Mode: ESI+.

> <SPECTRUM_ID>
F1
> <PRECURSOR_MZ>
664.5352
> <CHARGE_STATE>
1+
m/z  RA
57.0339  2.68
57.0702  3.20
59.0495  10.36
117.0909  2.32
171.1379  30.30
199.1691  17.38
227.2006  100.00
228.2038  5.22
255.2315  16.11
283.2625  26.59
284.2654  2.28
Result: Tentatively CCCCCCCCCCCCCCCC(=O)OCCOCCOCCOCCOCCOCCOC(=O)CCCCCCC or a related isomer (C36H70O9, [M+NH4]+). Likely class: Fatty Acyls. Retention 9.5 min.
Peak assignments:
- 59.0495 C3H7O+
- 171.1379 C10H19O2+
- 199.1691 C12H23O2+
- 227.2006 C14H27O2+
- 255.2315 C16H31O2+
- 283.2625 C18H35O2+
Ranked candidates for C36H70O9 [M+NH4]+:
- CCCCCCCCCCCCCCCC(=O)OCCOCCOCCOCCOCCOCCOC(=O)CCCCCCC (29%)
- CCCCCCCCCCCC(=O)OCCOCCOCCOCCOCCOCCOC(=O)CCCCCCCCCCC (28%)
- CCCCCCCCCCCCCC(=O)OCCOCCOCCOCCOCCOCCOC(=O)CCCCCCCCC (in silico) (4%)
- not listed (39%)

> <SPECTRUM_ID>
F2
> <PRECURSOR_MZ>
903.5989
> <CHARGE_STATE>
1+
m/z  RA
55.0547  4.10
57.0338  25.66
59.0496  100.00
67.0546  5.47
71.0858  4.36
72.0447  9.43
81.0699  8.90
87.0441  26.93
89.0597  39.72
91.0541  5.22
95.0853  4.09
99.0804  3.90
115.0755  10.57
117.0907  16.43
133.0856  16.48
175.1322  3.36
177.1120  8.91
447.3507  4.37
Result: Small ions: 115.0755 C6H11O2+, 91.0541 C7H7+, 89.0597 C4H9O2+, 87.0441 C4H7O2+, 81.0699 C6H9+, 72.0447 C3H6NO+, 67.0546 C5H7+, 59.0496 C3H7O+, 57.0338 C3H5O+. Retention 9.2 min.

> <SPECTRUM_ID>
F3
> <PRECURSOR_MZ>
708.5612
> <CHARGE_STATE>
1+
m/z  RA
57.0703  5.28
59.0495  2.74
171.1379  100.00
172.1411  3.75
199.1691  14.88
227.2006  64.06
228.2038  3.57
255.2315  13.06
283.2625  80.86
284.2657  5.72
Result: Ion C38H78NO10+, likely [M+NH4]+ of C38H74O10; structure open. Retention 9.4 min.
Peak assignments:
- 57.0703 C4H9+
- 171.1379 C10H19O2+
- 199.1691 C12H23O2+
- 227.2006 C14H27O2+
- 255.2315 C16H31O2+
- 283.2625 C18H35O2+
Ranked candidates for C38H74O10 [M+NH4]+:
- CCCCCCCCCCCC(=O)OCCOCCOCCOCCOCCOCCOCCOC(=O)CCCCCCCCCCC (30%)
- CCCCCCCCCCCCCCCC(=O)OCCOCCOCCOCCOCCOCCOCCOC(=O)CCCCCCC (27%)
- not listed (43%)

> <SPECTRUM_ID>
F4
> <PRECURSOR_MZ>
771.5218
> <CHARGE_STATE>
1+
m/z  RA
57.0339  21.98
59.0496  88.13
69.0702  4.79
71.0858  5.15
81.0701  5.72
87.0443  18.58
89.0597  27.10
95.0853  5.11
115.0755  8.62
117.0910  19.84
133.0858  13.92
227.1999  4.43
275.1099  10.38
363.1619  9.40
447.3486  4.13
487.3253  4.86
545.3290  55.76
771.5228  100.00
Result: Small ions: 117.0910 C6H13O2+, 115.0755 C6H11O2+, 95.0853 C7H11+, 89.0597 C4H9O2+, 87.0443 C4H7O2+, 81.0701 C6H9+, 71.0858 C5H11+, 69.0702 C5H9+, 59.0496 C3H7O+, 57.0339 C3H5O+. Retention 9.3 min.

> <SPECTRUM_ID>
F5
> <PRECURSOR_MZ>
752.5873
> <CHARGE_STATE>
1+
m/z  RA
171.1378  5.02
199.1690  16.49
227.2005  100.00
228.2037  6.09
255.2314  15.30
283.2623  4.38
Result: Tentatively CCCCCCCCCCCC(=O)OCCOCCOCCOCCOCCOCCOCCOCCOC(=O)CCCCCCCCCCC or a related isomer (C40H78O11, [M+NH4]+). Likely class: Glycerolipids. Retention 9.4 min.
Peak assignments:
- 171.1378 C10H19O2+
- 199.1690 C12H23O2+
- 227.2005 C14H27O2+
- 255.2314 C16H31O2+
- 283.2623 C18H35O2+
Ranked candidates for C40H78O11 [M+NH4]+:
- CCCCCCCCCCCC(=O)OCCOCCOCCOCCOCCOCCOCCOCCOC(=O)CCCCCCCCCCC (52%)
- CCCCCCCCCCCCCC(=O)OCCOCCOCCOCCOCCOCCOCCOCCOC(=O)CCCCCCCCC (in silico) (6%)
- not listed (42%)

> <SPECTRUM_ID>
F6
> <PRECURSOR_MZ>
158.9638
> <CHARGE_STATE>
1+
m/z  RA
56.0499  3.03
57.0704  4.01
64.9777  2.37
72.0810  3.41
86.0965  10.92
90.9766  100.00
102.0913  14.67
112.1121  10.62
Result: Unknown. Retention 9.5 min.

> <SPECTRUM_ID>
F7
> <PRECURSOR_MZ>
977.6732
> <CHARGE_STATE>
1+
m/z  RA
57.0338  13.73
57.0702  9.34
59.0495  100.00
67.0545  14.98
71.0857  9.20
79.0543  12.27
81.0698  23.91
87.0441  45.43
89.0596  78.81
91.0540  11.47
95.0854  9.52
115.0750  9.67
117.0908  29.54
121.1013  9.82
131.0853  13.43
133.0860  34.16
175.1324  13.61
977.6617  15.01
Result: Ion C50H98NaO16+, likely [M+Na]+ of C50H98O16; structure open. Likely class: Glycerolipids. Another ion of the same compound would help confirm this. Retention 9.2 min.
Peak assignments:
- 57.0338 C3H5O+
- 57.0702 C4H9+
- 59.0495 C3H7O+
- 67.0545 C5H7+
- 71.0857 C5H11+
- 79.0543 C6H7+
- 81.0698 C6H9+
- 87.0441 C4H7O2+
- 89.0596 C4H9O2+
- 91.0540 C7H7+
- 95.0854 C7H11+
- 115.0750 C6H11O2+
- 117.0908 C6H13O2+
- 121.1013 C9H13+
- 131.0853 C10H11+
- 175.1324 C9H19O3+

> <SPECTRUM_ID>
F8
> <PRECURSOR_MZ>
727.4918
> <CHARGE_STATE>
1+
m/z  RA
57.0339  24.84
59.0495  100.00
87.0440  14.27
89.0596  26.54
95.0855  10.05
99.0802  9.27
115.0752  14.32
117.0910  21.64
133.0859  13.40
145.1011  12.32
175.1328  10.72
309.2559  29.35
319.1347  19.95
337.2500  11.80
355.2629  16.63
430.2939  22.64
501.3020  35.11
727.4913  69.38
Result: Small ions: 145.1011 C11H13+, 117.0910 C6H13O2+, 95.0855 C7H11+, 89.0596 C4H9O2+, 87.0440 C4H7O2+, 59.0495 C3H7O+, 57.0339 C3H5O+. Retention 9.3 min.

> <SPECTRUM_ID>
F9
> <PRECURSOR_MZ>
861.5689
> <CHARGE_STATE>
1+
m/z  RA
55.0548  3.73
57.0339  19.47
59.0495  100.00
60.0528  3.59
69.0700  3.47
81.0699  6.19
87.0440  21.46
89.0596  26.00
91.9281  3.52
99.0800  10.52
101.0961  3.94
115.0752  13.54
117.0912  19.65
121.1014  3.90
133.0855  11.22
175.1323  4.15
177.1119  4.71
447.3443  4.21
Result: Small ions: 117.0912 C6H13O2+, 89.0596 C4H9O2+, 87.0440 C4H7O2+, 81.0699 C6H9+, 59.0495 C3H7O+, 57.0339 C3H5O+. Retention 9.3 min.

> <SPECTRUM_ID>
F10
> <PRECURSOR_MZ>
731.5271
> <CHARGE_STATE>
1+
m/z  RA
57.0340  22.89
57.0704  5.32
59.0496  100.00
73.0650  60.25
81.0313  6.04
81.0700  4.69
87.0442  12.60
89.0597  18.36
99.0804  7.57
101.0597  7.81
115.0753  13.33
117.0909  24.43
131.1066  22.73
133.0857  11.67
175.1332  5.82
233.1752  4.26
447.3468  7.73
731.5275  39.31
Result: Tentative composition C38H76NaO11+. Another ion of the same compound would help confirm this. Retention 9.1 min.
Peak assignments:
- 57.0340 C3H5O+
- 57.0704 C4H9+
- 59.0496 C3H7O+
- 73.0650 C4H9O+
- 81.0313 C3H6NaO+
- 81.0700 C6H9+
- 87.0442 C4H7O2+
- 99.0804 C6H11O+
- 101.0597 C5H9O2+
- 115.0753 C6H11O2+
- 117.0909 C6H13O2+
- 131.1066 C7H15O2+
- 175.1332 C9H19O3+
- 233.1752 C12H25O4+
- 731.5275 precursor

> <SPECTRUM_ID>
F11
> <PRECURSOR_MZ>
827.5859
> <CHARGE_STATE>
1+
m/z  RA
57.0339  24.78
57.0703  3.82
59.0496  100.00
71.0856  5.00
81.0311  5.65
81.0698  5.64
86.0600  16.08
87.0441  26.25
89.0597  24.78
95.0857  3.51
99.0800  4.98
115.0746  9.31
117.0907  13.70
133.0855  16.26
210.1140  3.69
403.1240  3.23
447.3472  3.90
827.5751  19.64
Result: Small ions: 89.0597 C4H9O2+, 87.0441 C4H7O2+, 86.0600 C4H8NO+, 81.0698 C6H9+, 71.0856 C5H11+, 59.0496 C3H7O+, 57.0339 C3H5O+. Retention 9.4 min.

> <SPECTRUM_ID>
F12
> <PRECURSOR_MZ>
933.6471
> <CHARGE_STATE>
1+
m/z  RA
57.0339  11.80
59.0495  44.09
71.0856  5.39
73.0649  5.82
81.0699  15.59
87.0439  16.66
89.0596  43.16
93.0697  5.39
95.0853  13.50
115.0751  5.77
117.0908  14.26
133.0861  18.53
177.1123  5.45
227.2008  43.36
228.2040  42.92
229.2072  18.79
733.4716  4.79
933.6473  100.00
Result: Tentatively CCCCCCCCCCCC(=O)OCCOCCOCCOCCOCCOCCOCCOCCOCCOCCOCCOCCOC(=O)CCCCCCCCCCC or a related isomer (C48H94O15, [M+Na]+). A better scan would help confirm this. Retention 9.3 min.
Peak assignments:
- 57.0339 C3H5O+
- 59.0495 C3H7O+
- 71.0856 C5H11+
- 73.0649 C4H9O+
- 81.0699 C6H9+
- 87.0439 C4H7O2+
- 89.0596 C4H9O2+
- 93.0697 C7H9+
- 95.0853 C7H11+
- 115.0751 C6H11O2+
- 117.0908 C6H13O2+
- 177.1123 C8H17O4+
- 227.2008 C14H27O2+
- 733.4716 C36H70NaO13+
- 933.6473 precursor
Ranked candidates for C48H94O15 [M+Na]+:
- CCCCCCCCCCCC(=O)OCCOCCOCCOCCOCCOCCOCCOCCOCCOCCOCCOCCOC(=O)CCCCCCCCCCC (61%)
- not listed (39%)

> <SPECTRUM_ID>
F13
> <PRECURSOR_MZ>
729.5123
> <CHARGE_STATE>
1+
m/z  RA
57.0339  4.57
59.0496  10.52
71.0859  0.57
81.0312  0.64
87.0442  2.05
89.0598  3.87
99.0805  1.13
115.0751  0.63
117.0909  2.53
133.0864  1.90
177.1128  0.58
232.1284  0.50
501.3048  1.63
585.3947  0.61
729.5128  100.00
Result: Ion C38H74NaO11+, likely [M+Na]+ of C38H74O11; structure open. Another ion of the same compound would help confirm this. Retention 9.1 min.
Peak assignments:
- 57.0339 C3H5O+
- 59.0496 C3H7O+
- 71.0859 C5H11+
- 81.0312 C3H6NaO+
- 87.0442 C4H7O2+
- 99.0805 C6H11O+
- 115.0751 C6H11O2+
- 117.0909 C6H13O2+
- 501.3048 C24H46NaO9+
- 585.3947 C30H58NaO9+ (loss of C8H16O2)
- 729.5128 precursor

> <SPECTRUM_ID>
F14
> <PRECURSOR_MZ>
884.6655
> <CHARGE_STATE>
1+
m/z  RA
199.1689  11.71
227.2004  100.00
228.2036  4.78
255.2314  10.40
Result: Ion C46H94NO14+, likely [M+NH4]+ of C46H90O14; structure open. Retention 9.3 min.
Peak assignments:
- 199.1689 C12H23O2+
- 227.2004 C14H27O2+
- 255.2314 C16H31O2+
Ranked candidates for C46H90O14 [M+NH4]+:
- CCCCCCCCCCCC(=O)OCCOCCOCCOCCOCCOCCOCCOCCOCCOCCOCCOC(=O)CCCCCCCCCCC (30%)
- CCCCCCCCCCCCCC(=O)OCCOCCOCCOCCOCCOCCOCCOCCOCCOCCOCCOC(=O)CCCCCCCCC (in silico) (8%)
- not listed (62%)

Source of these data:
Species: Homo sapiens
Mass spectrometer: Q Exactive
Study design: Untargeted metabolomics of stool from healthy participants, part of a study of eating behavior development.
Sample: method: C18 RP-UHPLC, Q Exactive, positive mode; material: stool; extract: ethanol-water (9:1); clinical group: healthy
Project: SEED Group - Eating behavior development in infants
Keywords: Metabolomics
